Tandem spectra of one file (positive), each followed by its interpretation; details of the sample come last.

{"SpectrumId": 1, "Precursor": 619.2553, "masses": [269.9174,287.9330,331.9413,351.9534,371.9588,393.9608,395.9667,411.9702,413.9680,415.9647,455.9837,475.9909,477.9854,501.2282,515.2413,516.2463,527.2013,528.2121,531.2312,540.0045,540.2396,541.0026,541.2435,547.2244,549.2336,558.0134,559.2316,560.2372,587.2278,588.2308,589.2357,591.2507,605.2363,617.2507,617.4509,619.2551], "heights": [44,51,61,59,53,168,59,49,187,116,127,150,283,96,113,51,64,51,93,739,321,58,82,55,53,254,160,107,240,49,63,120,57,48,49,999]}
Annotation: Mass differences fit CH4O to 587.2278, C2H4O2 to 559.2316. Formula: undetermined. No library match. Observed at 242 s.

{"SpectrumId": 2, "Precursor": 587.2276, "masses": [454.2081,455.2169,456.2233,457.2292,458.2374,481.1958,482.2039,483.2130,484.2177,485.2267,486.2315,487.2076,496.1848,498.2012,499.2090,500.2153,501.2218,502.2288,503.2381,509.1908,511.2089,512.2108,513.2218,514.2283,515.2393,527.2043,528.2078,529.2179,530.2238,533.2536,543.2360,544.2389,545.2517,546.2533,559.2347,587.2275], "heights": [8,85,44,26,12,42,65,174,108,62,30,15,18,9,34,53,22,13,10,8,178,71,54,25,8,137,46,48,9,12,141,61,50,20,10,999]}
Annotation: Mass differences fit CO2 to 543.2360, C2H4O2 to 527.2043. Formula: undetermined. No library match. Observed at 239 s.

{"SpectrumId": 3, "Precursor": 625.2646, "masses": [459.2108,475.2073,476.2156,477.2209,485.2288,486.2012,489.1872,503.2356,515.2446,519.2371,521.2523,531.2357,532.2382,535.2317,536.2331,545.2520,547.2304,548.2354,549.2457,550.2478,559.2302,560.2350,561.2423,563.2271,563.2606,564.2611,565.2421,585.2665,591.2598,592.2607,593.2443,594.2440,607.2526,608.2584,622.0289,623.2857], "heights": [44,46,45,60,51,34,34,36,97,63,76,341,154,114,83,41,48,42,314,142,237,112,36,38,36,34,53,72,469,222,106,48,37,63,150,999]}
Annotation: Ion formula probably C35H37N4O7+. A better scan would help confirm this. Observed at 238 s.

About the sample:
Organism: Pseudo-nitzschia multistriata
MS platform: impact HD
Preparation in this study: Cells dried and extracted with methanol; supernatants extracted by C18 solid phase extraction and eluted with methanol. UPLC Kinetex C18 column, Bruker Maxis Impact Q-TOF, ESI positive mode.
Material: cells (endometabolome)
Data set: Pseudo-nitzschia multistriata
Accession: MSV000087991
